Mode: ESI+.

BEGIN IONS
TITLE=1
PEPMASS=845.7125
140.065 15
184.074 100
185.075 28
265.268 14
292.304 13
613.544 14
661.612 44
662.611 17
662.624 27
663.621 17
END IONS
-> A weak lead: PC O-40:2, C48H94NO7P, [M+NH4]+. RT = 448 s

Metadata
Acquired on: maXis
Sample: run type: blank
Data set: 3D WinCF Tubes
